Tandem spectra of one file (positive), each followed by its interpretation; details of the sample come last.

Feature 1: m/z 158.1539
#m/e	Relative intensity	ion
55.9348	56
57.0703	109	C4H9+
69.0700	13
76.9281	30
88.9684	9
90.9476	11
97.0073	14
97.0648	14
102.0913	394	C5H12NO+ (loss of C4H8)
103.0947	14
106.9921	14
107.9503	8
116.1073	12
125.0023	35
125.9609	11
128.9506	52
135.9452	25
146.9611	33
153.9558	14
158.1539	1000	precursor
Interpretation: C9H20NO+; most likely C9H19NO as [M+H]+. No structure assigned. Confidence 0.88. Elutes at 196 s.
Chance of each structure for C9H19NO [M+H]+: 3-methyl-N-(2-methylpropyl)butanamide, CC(C)CNC(=O)CC(C)C, p=6%; N-(2-methylpropyl)pentanamide, CCCCC(=O)NCC(C)C, p=6%; N,N-dibutylformamide, CCCCN(C=O)CCCC, p=5%; none of these, p=83%

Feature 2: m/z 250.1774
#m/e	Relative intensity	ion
57.0340	12	C3H5O+
57.0703	21	C4H9+
59.0495	246	C3H7O+
60.0530	17
73.0286	114	C3H5O2+
80.9479	85
81.0699	18	C6H9+
82.9450	18
87.0439	22	C4H7O2+
89.0596	17
93.0698	15	C7H9+
95.0857	15	C7H11+
105.0696	18	C8H9+
107.0493	12	C7H7O+
121.1010	17	C9H13+
133.1011	20
139.8495	13
147.1166	18	C11H15+
162.0430	21
163.0987	14
191.1055	14
250.1775	1000	precursor
Interpretation: [M+Na]+ of C13H25NO2; a weak lead is 13-aminotridec-8-enoic acid, NCCCCC=CCCCCCCC(=O)O or something close to it. Another ion of the same compound would help confirm this. Confidence 0.61. Elutes at 198 s.

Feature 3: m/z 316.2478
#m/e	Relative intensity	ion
59.0496	222	C3H7O+
69.0339	59	C4H5O+
80.9479	144
81.0698	90	C6H9+
85.0649	58	C5H9O+
93.0698	121	C7H9+
95.0856	115	C7H11+
105.0332	106	C7H5O+
106.0361	62
111.0805	96	C7H11O+
121.1009	102	C9H13+
125.0959	71	C8H13O+
127.0388	59	C6H7O3+
129.0912	98	C7H13O2+
149.0598	1000	C9H9O2+
150.0633	495
232.9272	64
Interpretation: Tentative composition C17H34NO4+. Confidence 0.65. Elutes at 197 s.

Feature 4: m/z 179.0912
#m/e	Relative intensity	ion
56.9652	282
58.0655	26
73.0286	1000	C3H5O2+
85.0284	29
89.0596	80	C4H9O2+ (loss of C3H6O3)
91.0542	24
97.9913	119
116.0017	111
119.0493	62
121.0648	23
155.9746	28
Interpretation: Tentative composition C7H15O5+. Confidence 0.63. Elutes at 197 s.
Chance of each structure for C7H14O5 [M+H]+: 2-[2-(2-hydroxyethoxy)ethoxy]ethyl formate, O=COCCOCCOCCO, p=40%; none of these, p=60%

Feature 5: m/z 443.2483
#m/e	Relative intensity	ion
59.0495	98	C3H7O+
71.0496	27
73.0286	1000	C3H5O2+
80.9480	30
81.0698	22
87.0442	26
89.0596	777	C4H9O2+
93.0701	23
95.0855	43	C7H11+
97.0650	24
99.0438	34
107.0854	32
117.0542	27
119.0854	23
125.0960	46	C8H13O+
127.1116	26
133.0643	27
133.0858	449
135.0811	25
177.1119	90	C8H17O4+
182.9526	21
371.2248	22
Interpretation: C19H39O11+; most likely C19H38O11 as [M+H]+. No structure assigned. Confidence 0.75. Elutes at 194 s.
Chance of each structure for C19H38O11 [M+H]+: O=COCCOCCOCCOCCOCCOCCOCCOCCOCCO (in silico), p=17%; O=C(O)CCOCCOCCOCCOCCOCCOCCOCCOCCO, p=5%; none of these, p=78%

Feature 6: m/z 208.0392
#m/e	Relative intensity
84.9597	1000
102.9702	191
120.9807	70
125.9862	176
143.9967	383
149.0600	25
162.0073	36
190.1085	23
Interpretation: Reads as calcium adduct ion (CaC7H10N3O2+). Confidence 0.80. Elutes at 195 s.

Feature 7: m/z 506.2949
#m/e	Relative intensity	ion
59.0495	130	C3H7O+
67.0546	40
73.0286	54	C3H5O2+
89.0597	102	C4H9O2+
97.1010	175	C7H13+
107.0853	46	C8H11+
109.1011	38
121.1012	58	C9H13+
125.0959	239	C8H13O+
135.1170	38
163.1117	190	C11H15O+
181.1222	154	C11H17O2+
189.1116	222	C9H17O4+
191.1061	123	C12H15O2+
227.1276	1000	C12H19O4+
228.1309	87
245.1380	816	C12H21O5+
283.1543	150	C15H23O5+
301.1635	247	C15H25O6+
447.3459	35
453.2473	55	C24H37O8+ (loss of 2 H2O + NH3)
471.2582	298	C24H39O9+ (loss of H2O + NH3)
Interpretation: Tentative composition C24H44NO10+. Confidence 0.88. Elutes at 193 s.

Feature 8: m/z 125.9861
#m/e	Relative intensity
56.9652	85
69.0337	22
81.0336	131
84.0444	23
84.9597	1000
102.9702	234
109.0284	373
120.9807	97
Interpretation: Reads as calcium adduct ion (CaC3H4NO2+). Confidence 0.65. Elutes at 194 s.

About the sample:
Source given for the study: environmental samples
Mass spectrometer: Q Exactive
Preparation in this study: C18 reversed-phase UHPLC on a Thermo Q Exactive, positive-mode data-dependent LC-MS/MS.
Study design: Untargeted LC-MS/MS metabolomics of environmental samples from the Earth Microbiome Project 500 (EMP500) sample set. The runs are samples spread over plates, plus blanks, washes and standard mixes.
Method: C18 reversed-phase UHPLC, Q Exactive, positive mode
Title: EMP 500 Metabolomics
MassIVE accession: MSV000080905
